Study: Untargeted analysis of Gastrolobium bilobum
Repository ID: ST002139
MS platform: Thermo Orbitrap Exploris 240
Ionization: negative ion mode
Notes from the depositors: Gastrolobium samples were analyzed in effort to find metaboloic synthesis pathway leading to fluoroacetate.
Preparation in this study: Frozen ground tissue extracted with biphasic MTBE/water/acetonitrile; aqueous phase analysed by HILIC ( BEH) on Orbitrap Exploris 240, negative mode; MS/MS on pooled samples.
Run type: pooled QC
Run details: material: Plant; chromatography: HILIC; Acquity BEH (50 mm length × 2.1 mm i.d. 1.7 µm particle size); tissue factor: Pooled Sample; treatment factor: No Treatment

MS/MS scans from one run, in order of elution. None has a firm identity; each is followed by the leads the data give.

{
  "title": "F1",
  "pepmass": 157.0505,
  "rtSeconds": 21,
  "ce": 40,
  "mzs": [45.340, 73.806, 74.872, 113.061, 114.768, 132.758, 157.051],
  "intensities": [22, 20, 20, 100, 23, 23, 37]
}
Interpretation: The ion is C7H9O4-. This ion alone may not settle the call.

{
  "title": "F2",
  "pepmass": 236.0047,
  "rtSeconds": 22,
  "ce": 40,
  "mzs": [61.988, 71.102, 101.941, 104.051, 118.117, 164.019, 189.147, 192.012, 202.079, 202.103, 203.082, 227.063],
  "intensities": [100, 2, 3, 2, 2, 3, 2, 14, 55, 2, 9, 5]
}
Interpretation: Ion formula probably C6H6NO9-.

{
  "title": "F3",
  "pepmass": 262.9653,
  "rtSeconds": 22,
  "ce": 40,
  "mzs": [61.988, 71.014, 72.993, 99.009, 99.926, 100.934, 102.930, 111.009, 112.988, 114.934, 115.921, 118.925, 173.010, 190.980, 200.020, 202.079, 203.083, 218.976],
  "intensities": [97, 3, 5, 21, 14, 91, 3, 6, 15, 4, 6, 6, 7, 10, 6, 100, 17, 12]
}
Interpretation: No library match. No formula scored well. The spectrum may be mixed.

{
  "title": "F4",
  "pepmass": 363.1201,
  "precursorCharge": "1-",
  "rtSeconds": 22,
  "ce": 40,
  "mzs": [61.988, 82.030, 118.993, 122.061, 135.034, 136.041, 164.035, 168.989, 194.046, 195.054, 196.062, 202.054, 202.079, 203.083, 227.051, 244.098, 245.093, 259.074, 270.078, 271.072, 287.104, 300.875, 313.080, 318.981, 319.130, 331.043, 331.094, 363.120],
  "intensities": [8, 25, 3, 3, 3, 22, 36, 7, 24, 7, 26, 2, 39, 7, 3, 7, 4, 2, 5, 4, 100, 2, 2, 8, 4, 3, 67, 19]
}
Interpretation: C17H19N2O7-; most likely C17H20N2O7 as [M-H]-. No structure assigned.

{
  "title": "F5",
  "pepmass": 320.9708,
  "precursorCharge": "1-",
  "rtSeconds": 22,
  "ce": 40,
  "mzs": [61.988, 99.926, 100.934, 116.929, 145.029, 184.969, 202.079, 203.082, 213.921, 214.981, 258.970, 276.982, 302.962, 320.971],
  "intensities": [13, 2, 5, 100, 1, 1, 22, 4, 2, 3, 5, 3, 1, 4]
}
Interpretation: Reads as inorganic or metal-containing ion.

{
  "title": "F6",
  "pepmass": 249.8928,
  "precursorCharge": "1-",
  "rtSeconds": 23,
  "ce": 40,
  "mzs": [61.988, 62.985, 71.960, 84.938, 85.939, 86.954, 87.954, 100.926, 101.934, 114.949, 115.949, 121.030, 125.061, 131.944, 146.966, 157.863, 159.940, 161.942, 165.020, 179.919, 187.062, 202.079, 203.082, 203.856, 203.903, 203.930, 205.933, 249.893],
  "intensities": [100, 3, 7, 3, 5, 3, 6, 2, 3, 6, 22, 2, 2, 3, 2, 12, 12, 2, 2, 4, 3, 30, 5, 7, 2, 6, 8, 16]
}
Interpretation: Reads as inorganic or metal-containing ion. The spectrum may be mixed.

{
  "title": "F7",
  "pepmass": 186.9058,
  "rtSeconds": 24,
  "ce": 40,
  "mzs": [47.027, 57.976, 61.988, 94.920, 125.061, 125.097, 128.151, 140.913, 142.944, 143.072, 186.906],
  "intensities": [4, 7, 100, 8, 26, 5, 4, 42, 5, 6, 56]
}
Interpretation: Reads as inorganic or metal-containing ion. The spectrum may be mixed.

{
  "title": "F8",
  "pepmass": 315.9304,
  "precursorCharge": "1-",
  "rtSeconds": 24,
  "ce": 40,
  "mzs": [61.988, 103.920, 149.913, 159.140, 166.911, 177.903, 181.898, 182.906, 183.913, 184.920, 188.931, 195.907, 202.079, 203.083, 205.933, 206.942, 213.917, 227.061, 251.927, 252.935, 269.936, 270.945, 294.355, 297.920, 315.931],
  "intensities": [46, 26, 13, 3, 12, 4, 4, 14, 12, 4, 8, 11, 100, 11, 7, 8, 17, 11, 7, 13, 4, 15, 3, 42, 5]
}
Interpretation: Reads as inorganic or metal-containing ion.

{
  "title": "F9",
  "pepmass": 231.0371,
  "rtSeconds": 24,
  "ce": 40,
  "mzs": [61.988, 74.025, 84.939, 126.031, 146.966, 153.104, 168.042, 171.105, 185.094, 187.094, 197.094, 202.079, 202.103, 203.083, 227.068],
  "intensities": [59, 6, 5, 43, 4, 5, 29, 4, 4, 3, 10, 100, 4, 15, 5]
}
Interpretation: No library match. No formula scored well. Fragments with one fitting formula: 168.042 C6H6N3O3-, 74.025 C2H4NO2-.

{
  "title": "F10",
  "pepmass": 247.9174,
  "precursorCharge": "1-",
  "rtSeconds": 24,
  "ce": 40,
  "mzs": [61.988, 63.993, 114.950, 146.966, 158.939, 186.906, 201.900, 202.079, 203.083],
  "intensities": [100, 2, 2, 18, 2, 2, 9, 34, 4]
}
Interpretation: Reads as salt cluster ion (N3O9NaK-). The spectrum may be mixed.

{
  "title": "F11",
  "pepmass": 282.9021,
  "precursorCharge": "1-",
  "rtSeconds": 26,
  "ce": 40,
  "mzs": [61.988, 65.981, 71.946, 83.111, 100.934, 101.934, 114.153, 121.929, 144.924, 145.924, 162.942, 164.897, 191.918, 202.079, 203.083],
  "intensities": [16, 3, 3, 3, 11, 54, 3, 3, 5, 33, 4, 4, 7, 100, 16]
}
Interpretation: Reads as inorganic or metal-containing ion. A better scan would help confirm this.

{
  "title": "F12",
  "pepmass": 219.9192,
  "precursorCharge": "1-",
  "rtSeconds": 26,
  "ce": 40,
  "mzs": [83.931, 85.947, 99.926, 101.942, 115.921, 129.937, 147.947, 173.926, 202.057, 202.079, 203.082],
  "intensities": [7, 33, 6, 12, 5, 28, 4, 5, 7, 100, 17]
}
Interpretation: Reads as inorganic or metal-containing ion.

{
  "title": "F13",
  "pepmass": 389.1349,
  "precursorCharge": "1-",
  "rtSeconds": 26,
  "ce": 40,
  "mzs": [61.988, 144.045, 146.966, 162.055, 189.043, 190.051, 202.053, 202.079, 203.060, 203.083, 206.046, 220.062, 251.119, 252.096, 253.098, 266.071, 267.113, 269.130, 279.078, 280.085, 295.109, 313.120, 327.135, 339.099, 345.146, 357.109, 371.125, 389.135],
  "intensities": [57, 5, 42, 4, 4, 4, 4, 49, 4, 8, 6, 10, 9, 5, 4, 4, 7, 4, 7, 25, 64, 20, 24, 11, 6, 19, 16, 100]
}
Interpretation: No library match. Formula candidates: C19H21N2O7- (88% of fragment height). Neutral losses: H2O to 371.125, CH4O to 357.109, CO2 to 345.146.

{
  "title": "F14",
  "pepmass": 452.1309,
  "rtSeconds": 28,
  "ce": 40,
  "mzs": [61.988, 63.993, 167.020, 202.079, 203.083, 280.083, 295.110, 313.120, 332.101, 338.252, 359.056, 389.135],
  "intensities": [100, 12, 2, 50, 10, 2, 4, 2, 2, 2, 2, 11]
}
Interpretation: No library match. Formula candidates: C19H22N3O10- (83% of fragment height). The spectrum may be mixed.

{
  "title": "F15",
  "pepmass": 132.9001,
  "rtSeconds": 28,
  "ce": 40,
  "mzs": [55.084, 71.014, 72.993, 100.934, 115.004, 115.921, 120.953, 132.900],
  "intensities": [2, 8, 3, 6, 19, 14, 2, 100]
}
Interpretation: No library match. No formula scored well. The spectrum may be mixed.
